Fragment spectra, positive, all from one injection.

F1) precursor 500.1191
[136.076:0.069] [C8H10NO+];[137.023:0.024];[165.019:0.050] [C8H5O4+];[165.055:0.106] [C9H9O3+];[182.082:0.110] [C9H12NO3+];[247.061:0.027];[257.045:0.039];[273.040:1.000] [C14H9O6+];[275.056:0.043] [C14H11O6+];[301.037:0.035];[319.046:0.064] [C15H11O8+]
Interpretation: Best ion formula, uncertain: C24H22NO11+. Estimated probability 0.55. Retention time: 188 s.

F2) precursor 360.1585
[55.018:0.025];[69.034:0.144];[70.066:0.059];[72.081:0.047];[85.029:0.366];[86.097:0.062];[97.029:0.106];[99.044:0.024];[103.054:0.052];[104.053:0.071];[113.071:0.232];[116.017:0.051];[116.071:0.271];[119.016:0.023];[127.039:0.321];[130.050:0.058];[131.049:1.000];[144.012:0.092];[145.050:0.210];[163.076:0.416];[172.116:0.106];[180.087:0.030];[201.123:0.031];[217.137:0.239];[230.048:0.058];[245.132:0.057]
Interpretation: Small ions: 145.050 C6H9O4+, 130.050 C5H8NO3+, 127.039 C6H7O3+, 116.071 C5H10NO2+, 113.071 C5H9N2O+, 103.054 C8H7+, 97.029 C5H5O2+, 86.097 C5H12N+, 85.029 C4H5O2+, 70.066 C4H8N+, 69.034 C4H5O+. Ranked ion formulas (unconfirmed): C15H26N3O5S+, score 0.10. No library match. Retention time: 190 s.

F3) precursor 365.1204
[72.081:0.035];[91.891:0.035];[116.071:0.036];[141.840:0.025];[185.042:0.138] [C6H10NaO5+];[202.060:0.036] [C10H11NaO3+•];[203.052:0.234] [C6H12NaO6+];[365.120:1.000] [C16H22NaO8+ (precursor)]
Interpretation: Best ion formula, uncertain: C16H22NaO8+. Estimated probability 0.62. Retention time: 192 s.
Possible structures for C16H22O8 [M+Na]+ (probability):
- coniferin, COc1cc(C=CCO)ccc1OC1OC(CO)C(O)C(O)C1O, p=17%
- something else, p=83%

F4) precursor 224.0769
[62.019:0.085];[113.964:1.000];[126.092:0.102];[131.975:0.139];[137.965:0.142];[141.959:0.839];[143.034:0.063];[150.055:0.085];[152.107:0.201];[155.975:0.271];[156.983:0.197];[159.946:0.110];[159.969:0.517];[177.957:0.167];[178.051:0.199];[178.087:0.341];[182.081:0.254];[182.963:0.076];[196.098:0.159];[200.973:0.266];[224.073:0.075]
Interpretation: No formula scored well. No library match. Retention time: 194 s.

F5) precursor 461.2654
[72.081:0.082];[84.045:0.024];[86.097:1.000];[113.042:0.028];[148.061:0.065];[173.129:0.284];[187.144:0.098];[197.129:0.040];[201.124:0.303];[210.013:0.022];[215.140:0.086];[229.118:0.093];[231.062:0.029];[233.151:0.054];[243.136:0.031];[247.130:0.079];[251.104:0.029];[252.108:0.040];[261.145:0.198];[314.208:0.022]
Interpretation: Small ions: 173.129 C8H17N2O2+, 86.097 C5H12N+, 72.081 C4H10N+. Possible markers: 86.097 (leucine or isoleucine immonium). No formula scored well. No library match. Retention time: 196 s.

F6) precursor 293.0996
[55.055:0.036];[63.945:0.033];[70.066:0.038];[72.081:0.172] [C4H10N+];[74.006:0.304] [C2H4NS+];[84.045:0.059] [C4H6NO+];[84.081:0.151] [C5H10N+];[86.097:0.038];[91.889:0.052];[92.017:0.141] [C2H6NOS+];[104.983:0.361] [C3H5S2+];[113.026:0.033];[113.042:0.095] [C6H9S+];[114.038:0.039];[126.092:0.359] [C7H12NO+];[127.087:0.176] [C6H11N2O+];[147.028:0.070];[147.048:0.072] [C6H11O2S+];[148.025:0.305] [C5H10NS2+];[154.087:0.109] [C8H12NO2+];[172.097:0.263] [C8H14NO3+];[173.074:0.141] [C7H13N2OS+];[173.091:0.050];[176.019:0.034];[202.054:0.080] [C8H12NO3S+ loss of C3H9NS];[219.080:1.000] [C8H15N2O3S+ loss of C3H6S];[230.068:0.044] [C10H16NOS2+ loss of CH5NO2];[293.100:0.846] [C11H21N2O3S2+ (precursor)]
Interpretation: Best ion formula, uncertain: C11H21N2O3S2+. Estimated probability 0.54. Retention time: 196 s.

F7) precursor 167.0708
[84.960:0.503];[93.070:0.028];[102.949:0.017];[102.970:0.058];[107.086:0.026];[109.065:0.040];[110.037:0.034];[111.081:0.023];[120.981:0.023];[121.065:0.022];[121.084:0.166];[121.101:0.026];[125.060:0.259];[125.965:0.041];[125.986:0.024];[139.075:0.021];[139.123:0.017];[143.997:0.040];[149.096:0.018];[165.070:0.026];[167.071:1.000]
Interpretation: Likely formula C9H10O3 ([M+H]+, ion C9H11O3+). Retention time: 197 s.

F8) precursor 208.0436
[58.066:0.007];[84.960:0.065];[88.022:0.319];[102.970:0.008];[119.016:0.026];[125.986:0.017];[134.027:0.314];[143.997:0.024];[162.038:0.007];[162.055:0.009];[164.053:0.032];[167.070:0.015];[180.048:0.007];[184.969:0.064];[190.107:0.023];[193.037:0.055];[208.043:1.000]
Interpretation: The ion is C10H10NO2S+. May be an in-source fragment. Retention time: 199 s.

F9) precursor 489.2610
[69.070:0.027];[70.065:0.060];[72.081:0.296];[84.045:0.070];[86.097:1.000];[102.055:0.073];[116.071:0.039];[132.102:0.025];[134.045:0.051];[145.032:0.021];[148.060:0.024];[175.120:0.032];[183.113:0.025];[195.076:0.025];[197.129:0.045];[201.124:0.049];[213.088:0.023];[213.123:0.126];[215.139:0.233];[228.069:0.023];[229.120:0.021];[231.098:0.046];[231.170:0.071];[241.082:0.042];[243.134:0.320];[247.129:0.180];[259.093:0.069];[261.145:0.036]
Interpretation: Small ions: 102.055 C4H8NO2+, 86.097 C5H12N+, 84.045 C4H6NO+, 72.081 C4H10N+, 70.065 C4H8N+. Possible markers: 86.097 (leucine or isoleucine immonium). Ranked ion formulas (unconfirmed): C26H37N2O7+, score 0.25. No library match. Retention time: 199 s.

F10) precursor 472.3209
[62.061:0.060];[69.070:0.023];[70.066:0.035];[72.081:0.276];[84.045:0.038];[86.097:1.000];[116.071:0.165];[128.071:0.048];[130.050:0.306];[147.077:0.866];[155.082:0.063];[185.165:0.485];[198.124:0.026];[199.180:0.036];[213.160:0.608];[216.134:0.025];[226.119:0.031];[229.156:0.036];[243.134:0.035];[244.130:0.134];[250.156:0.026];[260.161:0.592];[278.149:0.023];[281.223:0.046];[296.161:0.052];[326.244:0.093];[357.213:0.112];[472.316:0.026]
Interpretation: Small ions: 155.082 C7H11N2O2+, 147.077 C5H11N2O3+, 130.050 C5H8NO3+, 116.071 C5H10NO2+, 86.097 C5H12N+, 72.081 C4H10N+, 62.061 C2H8NO+. Possible markers: 86.097 (leucine or isoleucine immonium). Ranked ion formulas (unconfirmed): C24H46N3O4S+, score 0.17. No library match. Retention time: 201 s.

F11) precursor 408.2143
[86.097:0.516] [C5H12N+];[91.887:0.024];[110.071:0.021];[120.081:1.000] [C8H10N+];[130.050:0.040] [C5H8NO3+];[148.061:0.116] [C5H10NO4+];[156.077:0.062] [C6H10N3O2+];[159.930:0.022];[188.960:0.022];[233.165:0.630] [C14H21N2O+];[261.164:0.176];[405.127:0.022]
Interpretation: Likely formula C20H29N3O6 ([M+H]+, ion C20H30N3O6+). Estimated probability 0.99. Retention time: 202 s.
Possible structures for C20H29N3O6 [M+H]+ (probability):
- Leu-Phe-Glu, CC(C)CC(N)C(=O)NC(Cc1ccccc1)C(=O)NC(CCC(=O)O)C(=O)O, p=28%
- Ile-Phe-Glu, CCC(C)C(N)C(=O)NC(Cc1ccccc1)C(=O)NC(CCC(=O)O)C(=O)O, p=17%
- something else, p=55%

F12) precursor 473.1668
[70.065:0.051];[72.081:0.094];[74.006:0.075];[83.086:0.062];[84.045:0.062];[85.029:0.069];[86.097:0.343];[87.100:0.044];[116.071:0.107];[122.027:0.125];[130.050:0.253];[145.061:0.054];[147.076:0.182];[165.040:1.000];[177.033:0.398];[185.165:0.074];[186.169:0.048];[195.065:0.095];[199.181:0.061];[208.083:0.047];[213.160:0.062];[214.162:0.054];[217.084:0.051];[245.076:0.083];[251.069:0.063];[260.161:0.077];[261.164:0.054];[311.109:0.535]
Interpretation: Small ions: 147.076 C5H11N2O3+, 145.061 C5H9N2O3+, 130.050 C5H8NO3+, 116.071 C5H10NO2+, 86.097 C5H12N+, 85.029 C4H5O2+, 84.045 C4H6NO+, 83.086 C6H11+, 72.081 C4H10N+, 70.065 C4H8N+. Possible markers: 86.097 (leucine or isoleucine immonium). No formula scored well. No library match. Retention time: 202 s.

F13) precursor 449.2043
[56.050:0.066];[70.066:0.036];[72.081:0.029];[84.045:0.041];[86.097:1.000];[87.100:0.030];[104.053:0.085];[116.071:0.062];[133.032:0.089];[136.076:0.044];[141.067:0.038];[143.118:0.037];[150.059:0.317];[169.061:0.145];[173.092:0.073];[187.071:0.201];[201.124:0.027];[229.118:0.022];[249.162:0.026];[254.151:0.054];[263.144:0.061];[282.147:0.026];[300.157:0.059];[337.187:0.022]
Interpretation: Small ions: 173.092 C7H13N2O3+, 169.061 C7H9N2O3+, 116.071 C5H10NO2+, 86.097 C5H12N+. Possible markers: 86.097 (leucine or isoleucine immonium). No formula scored well. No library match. Retention time: 205 s.

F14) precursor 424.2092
[54.042:0.021];[69.070:0.039];[70.066:0.041] [C4H8N+];[84.045:0.096] [C4H6NO+];[86.097:1.000] [C5H12N+];[91.886:0.030];[102.055:0.096] [C4H8NO2+];[110.071:0.049] [C5H8N3+];[116.071:0.072] [C5H10NO2+];[121.074:0.028];[132.102:0.829] [C6H14NO2+];[136.076:0.950] [C8H10NO+];[153.067:0.034];[202.086:0.148] [C12H12NO2+];[220.097:0.094] [C12H14NO3+];[235.109:0.031];[247.108:0.725] [C13H15N2O3+];[249.159:0.040];[265.119:0.618] [C13H17N2O4+];[275.102:0.147] [C14H15N2O4+];[276.224:0.026];[293.084:0.030];[293.112:0.122];[295.166:0.073] [C15H23N2O4+]
Interpretation: [M+H]+ of C20H29N3O7; a weak lead is Glu-Leu-Tyr, CC(C)CC(NC(=O)C(N)CCC(=O)O)C(=O)NC(Cc1ccc(O)cc1)C(=O)O or something close to it. Estimated probability 0.52. Retention time: 207 s.

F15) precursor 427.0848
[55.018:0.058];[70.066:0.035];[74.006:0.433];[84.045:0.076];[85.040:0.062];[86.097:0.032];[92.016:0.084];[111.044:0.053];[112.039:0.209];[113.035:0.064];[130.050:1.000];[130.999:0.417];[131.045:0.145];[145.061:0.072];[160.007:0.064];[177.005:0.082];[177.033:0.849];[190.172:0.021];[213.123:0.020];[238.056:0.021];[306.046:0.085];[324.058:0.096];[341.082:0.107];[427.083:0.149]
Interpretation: Small ions: 145.061 C5H9N2O3+, 130.050 C5H8NO3+, 113.035 C4H5N2O2+, 112.039 C5H6NO2+, 111.044 C6H7O2+, 85.040 C3H5N2O+, 84.045 C4H6NO+, 55.018 C3H3O+. Ranked ion formulas (unconfirmed): C14H23N2O9S2+, score 0.45. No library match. Retention time: 207 s.

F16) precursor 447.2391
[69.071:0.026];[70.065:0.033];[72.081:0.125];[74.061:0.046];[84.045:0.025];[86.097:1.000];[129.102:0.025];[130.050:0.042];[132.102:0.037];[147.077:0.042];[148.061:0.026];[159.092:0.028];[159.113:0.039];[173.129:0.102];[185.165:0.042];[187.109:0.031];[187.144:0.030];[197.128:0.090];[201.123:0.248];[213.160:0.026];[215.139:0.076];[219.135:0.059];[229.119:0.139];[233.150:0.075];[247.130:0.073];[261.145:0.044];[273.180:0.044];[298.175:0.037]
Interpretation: Small ions: 173.129 C8H17N2O2+, 86.097 C5H12N+, 72.081 C4H10N+. Possible markers: 86.097 (leucine or isoleucine immonium). Ranked ion formulas (unconfirmed): C18H35N6O5S+, score 0.16. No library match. Retention time: 208 s.

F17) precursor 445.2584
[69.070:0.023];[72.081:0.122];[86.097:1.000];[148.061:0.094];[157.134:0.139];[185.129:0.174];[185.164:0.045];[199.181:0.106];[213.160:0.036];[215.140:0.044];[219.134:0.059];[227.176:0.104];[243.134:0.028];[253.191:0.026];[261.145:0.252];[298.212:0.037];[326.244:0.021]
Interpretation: Small ions: 157.134 C8H17N2O+, 148.061 C5H10NO4+, 86.097 C5H12N+, 72.081 C4H10N+. Possible markers: 86.097 (leucine or isoleucine immonium). No formula scored well. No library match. Retention time: 209 s.

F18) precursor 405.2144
[70.066:0.042] [C4H8N+];[86.097:0.204] [C5H12N+];[91.889:0.058];[130.065:0.167] [C9H8N+];[132.081:0.076] [C9H10N+];[141.102:0.055] [C7H13N2O+];[143.120:0.041];[144.081:0.073] [C10H10N+];[145.077:0.042] [C9H9N2+];[159.092:0.501] [C10H11N2+];[170.060:0.261] [C11H8NO+];[187.087:0.204] [C11H11N2O+];[198.127:0.044] [C14H16N+];[200.143:0.222] [C14H18N+];[210.127:0.084] [C15H16N+];[226.116:0.032];[227.154:0.099] [C15H19N2+];[255.149:0.410] [C16H19N2O+];[263.140:0.055] [C14H19N2O3+];[265.845:0.041];[272.176:1.000] [C16H22N3O+];[282.945:0.033];[283.144:0.050] [C17H19N2O2+];[300.172:0.197] [C17H22N3O2+];[370.074:0.041];[388.185:0.073]
Interpretation: [M+H]+ of C20H28N4O5; a weak lead is CCC(C)C(NC(=O)C(N)Cc1c[nH]c2ccccc12)C(=O)NC(CO)C(=O)O or something close to it. Estimated probability 0.52. Retention time: 209 s.
Possible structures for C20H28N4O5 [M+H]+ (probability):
- CCC(C)C(NC(=O)C(N)Cc1c[nH]c2ccccc12)C(=O)NC(CO)C(=O)O, p=14%
- CC(C)CC(NC(=O)C(N)Cc1c[nH]c2ccccc12)C(=O)NC(CO)C(=O)O, p=5%
- something else, p=81%

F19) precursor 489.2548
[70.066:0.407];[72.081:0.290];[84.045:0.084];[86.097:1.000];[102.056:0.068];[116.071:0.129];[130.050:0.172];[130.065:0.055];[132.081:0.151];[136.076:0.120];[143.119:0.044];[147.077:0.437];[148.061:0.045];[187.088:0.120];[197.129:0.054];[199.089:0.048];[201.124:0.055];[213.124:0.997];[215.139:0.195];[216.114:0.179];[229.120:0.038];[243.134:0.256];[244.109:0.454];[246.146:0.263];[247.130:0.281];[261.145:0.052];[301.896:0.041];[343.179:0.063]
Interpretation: Small ions: 147.077 C5H11N2O3+, 136.076 C8H10NO+, 132.081 C9H10N+, 130.065 C9H8N+, 130.050 C5H8NO3+, 116.071 C5H10NO2+, 102.056 C4H8NO2+, 86.097 C5H12N+, 84.045 C4H6NO+, 72.081 C4H10N+, 70.066 C4H8N+. Possible markers: 86.097 (leucine or isoleucine immonium), 70.066 (proline immonium). No formula scored well. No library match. Retention time: 212 s.

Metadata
Mass spectrometer: Q Exactive
Study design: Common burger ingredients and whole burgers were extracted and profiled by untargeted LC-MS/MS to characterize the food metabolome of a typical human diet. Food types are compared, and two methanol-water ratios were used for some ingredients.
This injection: method: reverse phase C18, positive ESI, Q Exactive; extract: methanol-water 1:1; material: Onions
Dataset: Burger ingredients common human diet
Repository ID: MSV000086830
